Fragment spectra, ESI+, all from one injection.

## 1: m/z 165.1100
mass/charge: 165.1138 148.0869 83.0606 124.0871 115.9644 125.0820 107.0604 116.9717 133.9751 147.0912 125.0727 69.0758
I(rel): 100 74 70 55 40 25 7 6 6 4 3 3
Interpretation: The ion at 83.0606 would be the monomer if this is a proton-bound dimer. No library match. Formula: undetermined. Observed at 11.6 min.

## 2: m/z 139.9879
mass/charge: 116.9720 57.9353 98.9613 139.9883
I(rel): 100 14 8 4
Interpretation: Reads as inorganic or metal-containing ion. Confidence 0.80. Observed at 11.6 min.

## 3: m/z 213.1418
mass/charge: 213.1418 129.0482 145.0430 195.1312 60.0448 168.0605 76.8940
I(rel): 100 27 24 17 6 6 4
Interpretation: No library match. Formula: undetermined. Losses from the precursor: H2O to 195.1312. Observed at 11.7 min.

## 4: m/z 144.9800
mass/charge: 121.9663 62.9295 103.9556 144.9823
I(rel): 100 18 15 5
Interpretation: Reads as inorganic or metal-containing ion. A better scan would help confirm this. Confidence 0.72. Observed at 11.7 min.

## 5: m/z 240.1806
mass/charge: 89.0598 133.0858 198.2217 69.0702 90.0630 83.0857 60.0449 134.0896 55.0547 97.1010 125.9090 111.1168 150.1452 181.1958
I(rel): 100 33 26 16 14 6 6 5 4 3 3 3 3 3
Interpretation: Tentatively 3,6,9,12-Tetraoxatetradecan-1-ol, CCOCCOCCOCCOCCO (C10H22O5, [M+NH4]+). Confidence 0.54. Observed at 11.7 min.
Assigned peaks: 69.0702 C5H9+ (loss of C5H17NO5); 83.0857 C6H11+ (loss of C4H15NO5); 89.0598 C4H9O2+ (loss of C6H17NO3)
Structure candidates for C10H22O5 [M+NH4]+, most likely first: 54% 3,6,9,12-Tetraoxatetradecan-1-ol, CCOCCOCCOCCOCCO; 46% none of these

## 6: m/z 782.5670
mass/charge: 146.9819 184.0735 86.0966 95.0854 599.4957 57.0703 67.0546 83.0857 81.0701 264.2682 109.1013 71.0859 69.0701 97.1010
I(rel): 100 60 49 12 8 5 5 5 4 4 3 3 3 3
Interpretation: Ion C42H82NNaO8P+, likely [M+Na]+ of C42H82NO8P; structure open. Confidence 0.74. Observed at 11.8 min.
Assigned peaks: 57.0703 C4H9+; 67.0546 C5H7+; 81.0701 C6H9+; 83.0857 C6H11+; 86.0966 C5H12N+; 95.0854 C7H11+; 146.9819 C2H5NaO4P+

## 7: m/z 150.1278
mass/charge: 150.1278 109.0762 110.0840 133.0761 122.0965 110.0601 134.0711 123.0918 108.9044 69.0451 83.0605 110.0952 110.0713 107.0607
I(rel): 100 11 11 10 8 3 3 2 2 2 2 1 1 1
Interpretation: Composition C10H16N+; not identified further. Observed at 11.8 min.

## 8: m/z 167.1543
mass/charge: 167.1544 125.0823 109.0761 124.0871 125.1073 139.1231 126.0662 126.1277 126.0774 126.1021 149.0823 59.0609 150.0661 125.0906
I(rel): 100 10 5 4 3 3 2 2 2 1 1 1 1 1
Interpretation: Composition C10H19N2+; not identified further. This ion alone may not settle the call. Observed at 11.8 min.

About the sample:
Acquired on: Q Exactive
This injection: run type: blank
Dataset: ABX 3D Mouse Plates 22-28
